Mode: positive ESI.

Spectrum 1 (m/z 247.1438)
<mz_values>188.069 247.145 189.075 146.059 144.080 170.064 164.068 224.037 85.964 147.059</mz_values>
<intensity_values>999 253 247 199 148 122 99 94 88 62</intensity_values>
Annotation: Best ion formula, uncertain: C14H19N2O2+. This scan alone may not settle the call. Confidence 0.88. Observed at 119 s.
Fragment ions: 144.080 C10H10N+; 146.059 C9H8NO+; 188.069 C11H10NO2+; 247.145 C14H19N2O2+ (precursor)

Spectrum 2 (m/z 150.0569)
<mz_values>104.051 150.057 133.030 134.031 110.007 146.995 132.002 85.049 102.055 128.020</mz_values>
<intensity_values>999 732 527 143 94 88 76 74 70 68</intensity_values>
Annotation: Best ion formula, uncertain: C5H12NO2S+. This scan alone may not settle the call. Confidence 0.66. Observed at 21 s.
Structure candidates for C5H11NO2S [M+H]+, most likely first: Methionine, CSCCC(N)C(=O)O 0.21; S-Ethyl-cysteine, CCSCC(N)C(=O)O 0.04; not listed 0.75
Fragment ions: 102.055 C4H8NO2+; 104.051 C4H10NS+; 133.030 C5H9O2S+; 150.057 C5H12NO2S+ (precursor)

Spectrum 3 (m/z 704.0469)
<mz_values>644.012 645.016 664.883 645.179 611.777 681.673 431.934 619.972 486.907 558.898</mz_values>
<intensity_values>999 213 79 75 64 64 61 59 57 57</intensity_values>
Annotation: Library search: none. Candidate ion formulas, none certain: C18H21F3N3O23+ 0.99. The first would be C18H20F3N3O23 as [M+H]+. Observed at 43 s.

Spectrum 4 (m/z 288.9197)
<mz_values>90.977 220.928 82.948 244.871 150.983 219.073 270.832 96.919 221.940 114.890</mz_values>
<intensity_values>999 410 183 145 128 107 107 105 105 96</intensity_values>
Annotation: Reads as inorganic or metal-containing ion. This scan alone may not settle the call. Confidence 0.76. Observed at 13 s.

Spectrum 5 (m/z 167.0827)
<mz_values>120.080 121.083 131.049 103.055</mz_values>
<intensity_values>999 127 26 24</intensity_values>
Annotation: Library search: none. Candidate ion formulas, none certain: C8H11N2O2+ 0.17. Observed at 42 s.

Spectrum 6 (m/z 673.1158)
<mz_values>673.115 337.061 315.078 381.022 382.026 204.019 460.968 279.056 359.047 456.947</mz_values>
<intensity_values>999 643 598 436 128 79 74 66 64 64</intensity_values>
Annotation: The ion at 337.061 would be the monomer if this is a proton-bound dimer. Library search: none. Candidate ion formulas, none certain: C27H30O18P+ 0.17. Observed at 19 s.

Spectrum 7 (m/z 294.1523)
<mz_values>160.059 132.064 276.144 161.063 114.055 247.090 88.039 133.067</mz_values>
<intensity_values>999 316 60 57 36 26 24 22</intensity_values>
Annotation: Likely formula C12H23NO7 ([M+H]+, ion C12H24NO7+). Likely class: Carboxylic acids and derivatives. Confidence 0.77. Observed at 23 s.
Fragment ions: 132.064 C5H10NO3+; 160.059 C6H10NO4+; 276.144 C12H22NO6+

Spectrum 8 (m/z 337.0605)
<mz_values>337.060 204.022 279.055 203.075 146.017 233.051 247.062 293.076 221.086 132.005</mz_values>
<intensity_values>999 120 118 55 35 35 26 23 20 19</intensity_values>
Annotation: Best ion formula, uncertain: C10H9N8O6+. This scan alone may not settle the call. Confidence 0.66. Observed at 17 s.
Structure candidates for C5H4N4O3 [2M+H]+, most likely first: Uric acid, O=c1[nH]c(=O)c2[nH]c(O)nc2[nH]1 0.30; not listed 0.70
Fragment ions: 279.055 C8H7N8O4+; 337.060 C10H9N8O6+ (precursor)

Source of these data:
Sample origin: Homo sapiens
Instrument: maXis
Data set: DrugMetabolism
Repository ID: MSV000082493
